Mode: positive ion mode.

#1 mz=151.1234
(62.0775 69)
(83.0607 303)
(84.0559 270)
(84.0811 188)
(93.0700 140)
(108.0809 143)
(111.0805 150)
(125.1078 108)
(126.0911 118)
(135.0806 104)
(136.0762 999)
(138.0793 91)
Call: Ion formula C9H15N2+; adduct and structure open. This scan alone may not settle the call. Much of the strong signal is not assigned to this ion. It comes off at 2.1 min.

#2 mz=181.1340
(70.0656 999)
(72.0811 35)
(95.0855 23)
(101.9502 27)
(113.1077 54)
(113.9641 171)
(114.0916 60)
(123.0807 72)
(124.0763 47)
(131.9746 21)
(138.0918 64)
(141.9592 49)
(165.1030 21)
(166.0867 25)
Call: Fragments: 138.0918 C8H12NO+, 124.0763 C7H10NO+, 123.0807 C8H11O+, 114.0916 C6H12NO+, 113.1077 C6H13N2+, 70.0656 C4H8N+. Tentative composition C10H17N2O+. It comes off at 2.1 min.

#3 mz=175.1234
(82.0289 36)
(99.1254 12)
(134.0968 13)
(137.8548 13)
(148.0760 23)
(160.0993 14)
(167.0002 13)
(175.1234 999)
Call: Tentative composition C11H15N2+. This scan alone may not settle the call. It comes off at 2.1 min.

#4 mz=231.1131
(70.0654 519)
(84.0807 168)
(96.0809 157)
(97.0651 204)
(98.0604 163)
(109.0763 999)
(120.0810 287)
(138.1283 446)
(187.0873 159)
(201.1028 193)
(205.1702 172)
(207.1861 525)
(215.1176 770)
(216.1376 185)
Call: Main product ions: 120.0810 C8H10N+, 109.0763 C6H9N2+, 97.0651 C6H9O+, 70.0654 C4H8N+. Tentative composition C13H15N2O2+. It comes off at 2.2 min.

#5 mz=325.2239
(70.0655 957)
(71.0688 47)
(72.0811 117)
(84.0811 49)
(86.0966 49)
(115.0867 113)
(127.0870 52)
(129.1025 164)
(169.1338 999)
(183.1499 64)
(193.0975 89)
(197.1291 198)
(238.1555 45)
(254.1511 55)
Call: Main product ions: 169.1338 C9H17N2O+, 70.0655 C4H8N+. Likely formula C16H28N4O3 ([M+H]+, ion C16H29N4O3+). It comes off at 2.2 min.

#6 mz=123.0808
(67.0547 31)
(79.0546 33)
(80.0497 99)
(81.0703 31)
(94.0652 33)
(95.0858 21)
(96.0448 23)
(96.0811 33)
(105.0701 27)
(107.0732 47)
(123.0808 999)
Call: Fragments: 105.0701 C8H9+, 95.0858 C7H11+, 81.0703 C6H9+, 79.0546 C6H7+, 67.0547 C5H7+. Likely formula C8H10O ([M+H]+, ion C8H11O+). It comes off at 2.2 min.

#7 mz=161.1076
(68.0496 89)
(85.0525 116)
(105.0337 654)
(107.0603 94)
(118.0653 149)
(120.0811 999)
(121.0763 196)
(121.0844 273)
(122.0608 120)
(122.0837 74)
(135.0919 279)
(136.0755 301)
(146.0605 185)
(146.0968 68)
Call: Assigned ions: 135.0919 C8H11N2+, 121.0763 C7H9N2+, 120.0811 C8H10N+, 118.0653 C8H8N+. Tentative composition C10H13N2+. Much of the strong signal is not assigned to this ion. It comes off at 2.2 min.

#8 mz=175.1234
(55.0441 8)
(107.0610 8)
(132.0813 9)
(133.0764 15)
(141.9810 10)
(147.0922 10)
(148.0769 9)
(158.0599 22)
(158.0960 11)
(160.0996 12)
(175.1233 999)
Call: Fragment formulas: 158.0960 C11H12N+, 147.0922 C9H11N2+, 133.0764 C8H9N2+, 132.0813 C9H10N+, 107.0610 C6H7N2+. Likely formula C11H14N2 ([M+H]+, ion C11H15N2+). It comes off at 2.2 min.
Structure candidates for C11H14N2 [M+H]+, most likely first: 2,8-dimethyl-2,3-dihydroquinolin-5-amine, Cc1ccc(N)c2c1=NC(C)CC=2: 16%; 6-ethynyl-2-methyl-5-propan-2-ylpyridin-3-amine, C#Cc1nc(C)c(N)cc1C(C)C: 8%; 3-(ethylideneamino)-4-prop-1-en-2-ylaniline, C=C(C)c1ccc(N)cc1N=CC: 6%; 1,2,3,5,6,7-hexahydrodicyclopenta[b,e]pyridin-8-amine, Nc1c2c(nc3c1CCC3)CCC2: 4%; none of these: 66%

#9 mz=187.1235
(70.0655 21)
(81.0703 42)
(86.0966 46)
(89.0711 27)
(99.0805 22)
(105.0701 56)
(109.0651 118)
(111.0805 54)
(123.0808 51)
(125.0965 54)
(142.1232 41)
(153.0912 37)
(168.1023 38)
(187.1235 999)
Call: Tentative composition C12H15N2+. This ion alone may not settle the call. It comes off at 2.2 min.

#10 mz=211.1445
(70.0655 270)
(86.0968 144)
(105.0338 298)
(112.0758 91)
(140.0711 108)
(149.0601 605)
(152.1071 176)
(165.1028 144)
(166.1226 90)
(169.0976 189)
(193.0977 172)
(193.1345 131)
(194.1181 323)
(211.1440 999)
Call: Likely formula C11H18N2O2 ([M+H]+, ion C11H19N2O2+). It comes off at 2.2 min.

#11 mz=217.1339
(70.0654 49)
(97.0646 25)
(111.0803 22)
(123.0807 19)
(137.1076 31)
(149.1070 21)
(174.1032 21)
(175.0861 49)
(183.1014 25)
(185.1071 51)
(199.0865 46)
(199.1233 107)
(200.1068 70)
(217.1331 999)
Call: Fragment formulas: 200.1068 C13H14NO+, 199.1233 C13H15N2+, 185.1071 C12H13N2+. Likely formula C13H16N2O ([M+H]+, ion C13H17N2O+). It comes off at 2.2 min.
Structure candidates for C13H16N2O [M+H]+, most likely first: 8a-phenyl-1,2,3,6,7,8-hexahydroimidazo[1,2-a]pyridin-5-one, O=C1CCCC2(c3ccccc3)NCCN12: 7%; 1-[4-(1H-1,4-diazepin-2-yl)cyclohex-3-en-1-yl]ethanone, CC(=O)C1CC=C(C2=CN=CC=CN2)CC1: 4%; none of these: 89%

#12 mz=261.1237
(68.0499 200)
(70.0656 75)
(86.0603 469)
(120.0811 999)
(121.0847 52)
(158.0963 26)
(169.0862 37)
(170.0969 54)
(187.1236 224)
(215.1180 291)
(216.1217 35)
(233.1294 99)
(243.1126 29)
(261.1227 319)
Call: Peaks explained: 233.1294 C13H17N2O2+, 215.1180 C13H15N2O+, 187.1236 C12H15N2+, 120.0811 C8H10N+, 86.0603 C4H8NO+, 68.0499 C4H6N+. [M+H]+ of C14H16N2O3; probably cyclo(-L-Phe-D-6-Hyp), O=C1C(Cc2ccccc2)N=C(O)C2(O)CCCN12 or a near isomer. Class: Carboxylic acids and derivatives. It comes off at 2.2 min.
Structure candidates for C14H16N2O3 [M+H]+, most likely first: cyclo(Phe-4-Hyp), O=C1C(Cc2ccccc2)N=C(O)C2CC(O)CN12: 30%; cyclo(-L-Phe-D-6-Hyp), O=C1C(Cc2ccccc2)N=C(O)C2(O)CCCN12: 22%; O=C1NC(Cc2ccccc2)C(=O)N2CCC(O)C12: 8%; 3S-hydroxylcyclo(S-Pro-S-Phe), O=C1NC(Cc2ccccc2)C(=O)N2C(O)CCC12: 6%; none of these: 34%

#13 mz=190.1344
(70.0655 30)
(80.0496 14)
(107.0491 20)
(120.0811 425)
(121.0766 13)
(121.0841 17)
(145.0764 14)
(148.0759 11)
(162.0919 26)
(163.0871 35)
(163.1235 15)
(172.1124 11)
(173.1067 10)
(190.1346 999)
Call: Tentative composition C11H16N3+. This scan alone may not settle the call. It comes off at 2.2 min.

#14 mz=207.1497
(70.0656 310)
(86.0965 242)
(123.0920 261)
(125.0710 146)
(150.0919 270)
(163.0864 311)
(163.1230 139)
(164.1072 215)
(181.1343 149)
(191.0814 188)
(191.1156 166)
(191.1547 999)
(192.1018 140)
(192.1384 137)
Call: Likely formula C12H18N2O ([M+H]+, ion C12H19N2O+). This scan alone may not settle the call. It comes off at 2.2 min.
Structure candidates for C12H18N2O [M+H]+, most likely first: N-[4-(2-aminoethyl)phenyl]butanamide, CCCC(=O)Nc1ccc(CCN)cc1: 21%; none of these: 79%

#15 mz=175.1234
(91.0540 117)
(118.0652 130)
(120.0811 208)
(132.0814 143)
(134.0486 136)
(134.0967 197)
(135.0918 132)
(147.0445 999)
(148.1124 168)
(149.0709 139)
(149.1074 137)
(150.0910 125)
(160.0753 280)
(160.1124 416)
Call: Tentative composition C11H15N2+. This scan alone may not settle the call. Much of the strong signal is not assigned to this ion. It comes off at 2.2 min.

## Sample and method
Source: Homo sapiens
Acquired on: Q Exactive
Preparation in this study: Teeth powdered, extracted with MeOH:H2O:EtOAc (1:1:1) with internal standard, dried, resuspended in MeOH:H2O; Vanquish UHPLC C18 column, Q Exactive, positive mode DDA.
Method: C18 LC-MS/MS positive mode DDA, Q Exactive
Material: tooth crown (enamel and dentin)
Treatment: hydrogen peroxide bleaching
Dataset: phase 3 300 human teeth samples
Repository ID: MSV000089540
